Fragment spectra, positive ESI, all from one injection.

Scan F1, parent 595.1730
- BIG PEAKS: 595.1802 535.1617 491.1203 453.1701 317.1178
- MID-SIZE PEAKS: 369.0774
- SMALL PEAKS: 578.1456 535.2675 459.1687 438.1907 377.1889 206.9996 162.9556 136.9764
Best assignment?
Candidate ion formulas, none certain: C33H27N2O9+ (87% of fragment height). RT = 0.6 min

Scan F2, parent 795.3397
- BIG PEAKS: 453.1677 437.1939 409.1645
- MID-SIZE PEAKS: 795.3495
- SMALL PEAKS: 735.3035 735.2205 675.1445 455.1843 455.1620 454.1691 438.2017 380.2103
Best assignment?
Ion formula C44H52NaO12+; adduct and structure open. This scan alone may not settle the call. Estimated probability 0.92. RT = 0.6 min

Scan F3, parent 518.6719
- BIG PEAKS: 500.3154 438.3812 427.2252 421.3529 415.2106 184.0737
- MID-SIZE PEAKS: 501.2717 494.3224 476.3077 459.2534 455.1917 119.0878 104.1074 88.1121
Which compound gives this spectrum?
Fragments with one fitting formula: 104.1074 C5H14NO+, 88.1121 C5H14N+. RT = 1.3 min

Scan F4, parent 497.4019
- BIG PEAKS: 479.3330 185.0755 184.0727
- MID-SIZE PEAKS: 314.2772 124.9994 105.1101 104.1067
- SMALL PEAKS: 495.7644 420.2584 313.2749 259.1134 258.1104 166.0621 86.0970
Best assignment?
Fragments with one fitting formula: 104.1067 C5H14NO+, 86.0970 C5H12N+. RT = 1.6 min

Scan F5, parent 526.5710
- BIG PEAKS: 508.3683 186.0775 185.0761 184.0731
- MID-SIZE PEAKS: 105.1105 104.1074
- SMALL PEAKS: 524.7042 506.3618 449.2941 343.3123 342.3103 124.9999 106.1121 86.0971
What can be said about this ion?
Fragments with one fitting formula: 104.1074 C5H14NO+, 86.0971 C5H12N+. RT = 2.4 min

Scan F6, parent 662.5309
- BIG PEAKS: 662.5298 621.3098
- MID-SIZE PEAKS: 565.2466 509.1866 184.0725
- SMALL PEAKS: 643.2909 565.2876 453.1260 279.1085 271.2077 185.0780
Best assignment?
Ion formula probably C36H74N2O6P+. The selected precursor is its M+1 isotope peak. RT = 4.8 min

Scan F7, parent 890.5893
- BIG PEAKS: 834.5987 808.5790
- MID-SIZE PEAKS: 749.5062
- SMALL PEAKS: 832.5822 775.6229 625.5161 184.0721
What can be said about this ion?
Likely the lipid PS 42:4 (C48H86NO10P, [M+Na]+). This ion alone may not settle the call. Estimated probability 0.76. RT = 7.0 min

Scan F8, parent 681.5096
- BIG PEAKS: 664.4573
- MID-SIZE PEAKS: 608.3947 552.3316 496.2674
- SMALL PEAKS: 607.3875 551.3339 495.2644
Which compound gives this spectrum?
Ion formula probably C41H70NaO6+. This ion alone may not settle the call. Much of the strong signal is not assigned to this ion. RT = 7.7 min

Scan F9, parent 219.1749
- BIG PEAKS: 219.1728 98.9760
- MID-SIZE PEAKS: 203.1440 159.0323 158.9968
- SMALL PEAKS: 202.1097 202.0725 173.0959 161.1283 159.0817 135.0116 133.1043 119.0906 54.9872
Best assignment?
Ion formula probably C15H23O+. This spectrum alone may not be enough to confirm it. RT = 8.1 min

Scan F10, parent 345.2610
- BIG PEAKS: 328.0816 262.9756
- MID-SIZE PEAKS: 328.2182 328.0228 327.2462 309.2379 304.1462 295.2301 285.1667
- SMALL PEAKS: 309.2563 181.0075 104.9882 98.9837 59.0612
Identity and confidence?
Mass differences fit 2 H2O to 309.2379. Fragments with one fitting formula: 59.0612 C2H7N2+. RT = 8.4 min

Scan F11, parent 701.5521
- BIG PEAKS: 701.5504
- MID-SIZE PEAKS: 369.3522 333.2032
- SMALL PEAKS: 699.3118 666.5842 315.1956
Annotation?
Ion formula probably C47H73O4+. This scan alone may not settle the call. Estimated probability 0.89. RT = 8.7 min.
Peak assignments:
- 315.1956 C20H27O3+
- 369.3522 C27H45+
- 701.5504 C47H73O4+ (precursor)

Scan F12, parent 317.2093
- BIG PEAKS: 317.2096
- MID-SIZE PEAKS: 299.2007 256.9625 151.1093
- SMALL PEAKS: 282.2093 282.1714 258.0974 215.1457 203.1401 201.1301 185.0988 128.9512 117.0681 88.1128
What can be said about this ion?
Ion formula probably C20H29O3+. This scan alone may not settle the call. RT = 8.8 min

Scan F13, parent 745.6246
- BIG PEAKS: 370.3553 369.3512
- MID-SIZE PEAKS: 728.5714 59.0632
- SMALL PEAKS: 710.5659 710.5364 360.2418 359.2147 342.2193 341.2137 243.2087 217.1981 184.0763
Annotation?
Ion formula probably C42H86N2O6P+. Estimated probability 0.52. RT = 9.0 min.
Peak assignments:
- 369.3512 C27H45+

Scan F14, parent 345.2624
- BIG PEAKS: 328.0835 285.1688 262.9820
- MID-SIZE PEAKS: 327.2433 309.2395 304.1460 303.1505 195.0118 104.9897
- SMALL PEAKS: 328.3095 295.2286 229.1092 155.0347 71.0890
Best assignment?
Mass differences fit 2 H2O to 309.2395. RT = 9.8 min

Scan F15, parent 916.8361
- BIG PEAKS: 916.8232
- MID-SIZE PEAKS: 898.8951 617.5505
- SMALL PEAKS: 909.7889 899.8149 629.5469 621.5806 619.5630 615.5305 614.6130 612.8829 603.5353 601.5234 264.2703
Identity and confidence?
Ion formula C58H110NO6+; adduct and structure open. Estimated probability 1.00. RT = 10.9 min.
Peak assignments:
- 264.2703 C18H34N+
- 603.5353 C39H71O4+
- 615.5305 C40H71O4+
- 617.5505 C40H73O4+
- 619.5630 C40H75O4+
- 621.5806 C40H77O4+
- 629.5469 C41H73O4+
- 916.8232 C58H110NO6+ (precursor)

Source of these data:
Organism: Mus musculus
Sample metadata: material: plasma; treatment: high-fat diet; time: 24 weeks of age; strain: C57BL/6
Project: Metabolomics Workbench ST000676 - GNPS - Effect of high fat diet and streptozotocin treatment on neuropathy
